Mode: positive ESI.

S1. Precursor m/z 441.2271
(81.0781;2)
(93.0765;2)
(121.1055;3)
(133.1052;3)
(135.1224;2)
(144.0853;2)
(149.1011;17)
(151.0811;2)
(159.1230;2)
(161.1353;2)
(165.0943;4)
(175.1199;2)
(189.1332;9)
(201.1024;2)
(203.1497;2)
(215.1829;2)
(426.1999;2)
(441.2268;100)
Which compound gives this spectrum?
The ion is C24H34NaO6+. This scan alone may not settle the call. Eluted at 7.0 min.

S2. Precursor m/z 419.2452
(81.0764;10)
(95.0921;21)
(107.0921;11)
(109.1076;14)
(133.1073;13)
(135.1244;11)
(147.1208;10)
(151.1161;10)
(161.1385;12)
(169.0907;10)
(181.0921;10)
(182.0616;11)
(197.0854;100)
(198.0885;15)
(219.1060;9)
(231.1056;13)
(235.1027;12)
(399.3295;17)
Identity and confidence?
Tentative composition C24H35O6+. This scan alone may not settle the call. Much of the strong signal is not assigned to this ion. Eluted at 7.0 min.

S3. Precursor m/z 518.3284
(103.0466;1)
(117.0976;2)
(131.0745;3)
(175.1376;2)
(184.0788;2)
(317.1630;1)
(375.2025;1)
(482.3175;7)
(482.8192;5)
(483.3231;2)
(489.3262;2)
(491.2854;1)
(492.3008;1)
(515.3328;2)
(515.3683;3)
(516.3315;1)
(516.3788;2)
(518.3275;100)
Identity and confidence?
Tentative composition C26H49NO7P+. This scan alone may not settle the call. Eluted at 7.1 min.

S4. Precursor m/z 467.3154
(106.0721;1)
(149.1007;2)
(151.0806;4)
(152.0848;1)
(167.1140;1)
(173.0608;1) (C11H9O2+)
(191.1083;1) (C12H15O2+)
(194.1329;1)
(317.2484;17)
(318.2494;4)
(319.2560;1)
(339.2259;1)
(357.2301;1)
(465.3003;4)
(467.3152;100) (C28H44NaO4+ precursor)
Best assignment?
Tentative composition C28H44NaO4+. This scan alone may not settle the call. Eluted at 7.2 min.

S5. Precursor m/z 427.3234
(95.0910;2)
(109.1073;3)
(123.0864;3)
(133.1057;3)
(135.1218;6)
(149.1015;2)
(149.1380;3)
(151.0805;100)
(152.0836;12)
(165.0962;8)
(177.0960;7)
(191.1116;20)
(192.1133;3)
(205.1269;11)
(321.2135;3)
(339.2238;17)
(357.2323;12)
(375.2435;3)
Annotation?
C28H43O3+; most likely C28H42O3 as [M+H]+. No structure assigned. Much of the strong signal is not assigned to this ion. Eluted at 7.2 min.

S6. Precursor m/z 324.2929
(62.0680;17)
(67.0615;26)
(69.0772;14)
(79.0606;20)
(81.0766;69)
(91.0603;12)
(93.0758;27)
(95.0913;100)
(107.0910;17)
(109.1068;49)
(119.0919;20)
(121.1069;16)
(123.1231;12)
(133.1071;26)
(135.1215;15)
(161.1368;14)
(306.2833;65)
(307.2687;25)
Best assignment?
Tentative composition C20H38NO2+. This scan alone may not settle the call. Much of the strong signal is not assigned to this ion. Eluted at 7.2 min.

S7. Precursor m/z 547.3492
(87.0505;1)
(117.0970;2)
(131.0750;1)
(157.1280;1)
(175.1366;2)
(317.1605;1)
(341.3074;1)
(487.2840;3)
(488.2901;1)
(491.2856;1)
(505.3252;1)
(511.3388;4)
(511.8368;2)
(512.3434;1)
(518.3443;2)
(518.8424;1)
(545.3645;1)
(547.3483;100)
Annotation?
Neutral losses: C4H8 to 491.2856. Eluted at 7.3 min.

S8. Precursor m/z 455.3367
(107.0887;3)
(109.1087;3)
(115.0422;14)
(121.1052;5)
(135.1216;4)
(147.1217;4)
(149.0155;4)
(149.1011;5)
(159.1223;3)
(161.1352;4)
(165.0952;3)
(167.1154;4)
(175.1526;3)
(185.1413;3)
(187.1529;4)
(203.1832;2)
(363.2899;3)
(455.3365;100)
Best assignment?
Tentative composition C24H48NaO6+. This scan alone may not settle the call. Eluted at 7.3 min.

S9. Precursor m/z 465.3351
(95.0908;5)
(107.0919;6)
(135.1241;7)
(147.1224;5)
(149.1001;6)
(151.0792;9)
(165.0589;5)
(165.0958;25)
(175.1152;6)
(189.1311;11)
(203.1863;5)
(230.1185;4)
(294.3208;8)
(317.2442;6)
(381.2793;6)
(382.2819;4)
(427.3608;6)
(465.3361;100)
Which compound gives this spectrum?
Tentative composition C29H46NaO3+. This ion alone may not settle the call. Eluted at 7.3 min.

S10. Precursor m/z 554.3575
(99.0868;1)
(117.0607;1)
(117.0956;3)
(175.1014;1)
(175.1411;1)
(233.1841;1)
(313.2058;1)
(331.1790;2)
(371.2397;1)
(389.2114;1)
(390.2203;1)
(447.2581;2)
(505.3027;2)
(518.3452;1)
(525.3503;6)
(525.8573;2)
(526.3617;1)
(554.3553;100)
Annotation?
Neutral losses: CO to 526.3617. Eluted at 7.6 min.

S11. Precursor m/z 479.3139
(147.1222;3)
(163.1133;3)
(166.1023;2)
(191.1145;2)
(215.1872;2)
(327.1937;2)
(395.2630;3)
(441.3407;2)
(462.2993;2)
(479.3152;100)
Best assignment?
Tentative composition C29H44NaO4+. This scan alone may not settle the call. Eluted at 7.7 min.

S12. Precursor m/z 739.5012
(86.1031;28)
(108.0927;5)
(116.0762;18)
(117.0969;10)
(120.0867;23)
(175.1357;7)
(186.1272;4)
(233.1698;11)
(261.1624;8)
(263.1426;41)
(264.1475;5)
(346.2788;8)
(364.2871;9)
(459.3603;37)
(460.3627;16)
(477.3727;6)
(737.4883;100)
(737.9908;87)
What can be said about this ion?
The ion is C42H67N4O7+. This scan alone may not settle the call. Eluted at 7.8 min.

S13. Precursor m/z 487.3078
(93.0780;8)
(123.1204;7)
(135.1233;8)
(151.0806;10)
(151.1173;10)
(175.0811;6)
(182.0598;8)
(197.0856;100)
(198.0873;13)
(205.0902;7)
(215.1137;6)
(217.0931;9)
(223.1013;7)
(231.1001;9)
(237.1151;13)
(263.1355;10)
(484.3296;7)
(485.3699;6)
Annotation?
Tentative composition C29H43O6+. Much of the strong signal is not assigned to this ion. Eluted at 7.9 min.

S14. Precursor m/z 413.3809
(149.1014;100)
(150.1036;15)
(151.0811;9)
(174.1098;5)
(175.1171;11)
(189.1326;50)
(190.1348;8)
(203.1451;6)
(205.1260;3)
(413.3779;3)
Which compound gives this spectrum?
Tentative composition C29H49O+. This scan alone may not settle the call. Much of the strong signal is not assigned to this ion. Eluted at 8.0 min.

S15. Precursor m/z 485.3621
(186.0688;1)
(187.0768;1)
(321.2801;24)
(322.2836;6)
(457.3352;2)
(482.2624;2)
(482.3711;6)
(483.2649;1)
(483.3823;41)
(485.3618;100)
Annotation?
Tentative composition C29H50NaO4+. This ion alone may not settle the call. Eluted at 8.1 min.

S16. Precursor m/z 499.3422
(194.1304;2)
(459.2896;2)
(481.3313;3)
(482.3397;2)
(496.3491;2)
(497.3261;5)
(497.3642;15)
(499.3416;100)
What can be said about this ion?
C29H48NaO5+; most likely C29H48O5 as [M+Na]+. No structure assigned. Eluted at 8.1 min.

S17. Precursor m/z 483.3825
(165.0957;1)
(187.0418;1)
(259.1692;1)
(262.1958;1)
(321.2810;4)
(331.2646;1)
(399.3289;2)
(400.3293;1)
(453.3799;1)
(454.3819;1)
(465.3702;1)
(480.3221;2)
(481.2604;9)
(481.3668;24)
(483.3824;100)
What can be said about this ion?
Tentative composition C30H52NaO3+. This scan alone may not settle the call. Eluted at 8.1 min.

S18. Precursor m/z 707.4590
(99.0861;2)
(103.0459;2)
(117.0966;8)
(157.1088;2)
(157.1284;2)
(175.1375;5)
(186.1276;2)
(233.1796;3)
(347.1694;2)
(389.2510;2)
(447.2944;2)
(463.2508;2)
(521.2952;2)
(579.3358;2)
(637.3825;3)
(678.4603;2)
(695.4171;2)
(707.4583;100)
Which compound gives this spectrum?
Tentative composition C34H68NaO13+. This scan alone may not settle the call. Eluted at 8.1 min.

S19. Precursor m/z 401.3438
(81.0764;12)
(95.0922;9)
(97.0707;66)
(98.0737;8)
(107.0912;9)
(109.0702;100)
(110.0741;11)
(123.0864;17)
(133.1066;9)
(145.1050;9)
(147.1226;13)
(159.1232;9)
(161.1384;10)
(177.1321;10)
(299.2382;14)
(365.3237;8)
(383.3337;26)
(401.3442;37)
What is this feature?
C27H45O2+; most likely C27H44O2 as [M+H]+. No structure assigned. Much of the strong signal is not assigned to this ion. Eluted at 8.1 min.

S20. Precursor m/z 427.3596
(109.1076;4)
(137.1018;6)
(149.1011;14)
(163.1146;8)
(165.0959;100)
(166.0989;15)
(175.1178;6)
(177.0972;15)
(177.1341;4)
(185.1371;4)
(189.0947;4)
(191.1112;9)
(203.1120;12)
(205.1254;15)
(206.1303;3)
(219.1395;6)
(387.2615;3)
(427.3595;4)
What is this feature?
Tentative composition C29H47O2+. This scan alone may not settle the call. Much of the strong signal is not assigned to this ion. Eluted at 8.3 min.

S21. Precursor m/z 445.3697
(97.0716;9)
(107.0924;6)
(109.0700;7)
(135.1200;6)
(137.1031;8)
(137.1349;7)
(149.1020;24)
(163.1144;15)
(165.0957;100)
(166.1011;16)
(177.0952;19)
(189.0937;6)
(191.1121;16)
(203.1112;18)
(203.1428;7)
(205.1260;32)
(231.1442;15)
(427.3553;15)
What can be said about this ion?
The ion is C29H49O3+. This scan alone may not settle the call. Much of the strong signal is not assigned to this ion. Eluted at 8.3 min.

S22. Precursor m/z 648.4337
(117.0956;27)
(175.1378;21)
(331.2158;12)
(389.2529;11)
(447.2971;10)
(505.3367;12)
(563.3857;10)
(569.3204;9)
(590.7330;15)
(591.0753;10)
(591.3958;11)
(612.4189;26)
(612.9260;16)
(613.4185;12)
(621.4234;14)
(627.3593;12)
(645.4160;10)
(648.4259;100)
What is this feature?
Neutral losses: HCN to 621.4234. Eluted at 8.6 min.

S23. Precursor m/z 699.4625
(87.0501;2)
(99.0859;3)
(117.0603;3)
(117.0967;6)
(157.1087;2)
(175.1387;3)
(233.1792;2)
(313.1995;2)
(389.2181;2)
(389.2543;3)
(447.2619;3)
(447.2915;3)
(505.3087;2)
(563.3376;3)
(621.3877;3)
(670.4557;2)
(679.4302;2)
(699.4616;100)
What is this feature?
Unassigned. Eluted at 8.7 min.

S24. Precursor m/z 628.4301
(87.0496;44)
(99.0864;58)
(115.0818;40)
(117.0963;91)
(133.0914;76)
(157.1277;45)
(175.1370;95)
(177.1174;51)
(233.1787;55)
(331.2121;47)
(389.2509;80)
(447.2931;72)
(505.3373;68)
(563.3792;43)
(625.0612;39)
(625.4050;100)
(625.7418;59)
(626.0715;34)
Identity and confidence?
Reads as siloxane background ion. This scan alone may not settle the call. Eluted at 9.0 min.

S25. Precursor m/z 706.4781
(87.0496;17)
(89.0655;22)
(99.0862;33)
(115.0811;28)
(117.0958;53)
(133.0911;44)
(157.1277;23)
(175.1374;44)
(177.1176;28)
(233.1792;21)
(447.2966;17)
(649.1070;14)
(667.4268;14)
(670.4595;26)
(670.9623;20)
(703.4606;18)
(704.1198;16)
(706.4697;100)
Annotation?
Neutral losses: 2 H2O to 670.4595. Eluted at 9.0 min.

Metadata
Organism: Mus musculus
Mass spectrometer: impact
Run details: infection phase: post; latitude and longitude as deposited: 32.84 N, 117.26 W; health: healthy; material: feces; treatment: uninfected control; extract: 50% methanol; method: LC-MS C18 positive ESI, maXis Impact; time: day 35 post-infection
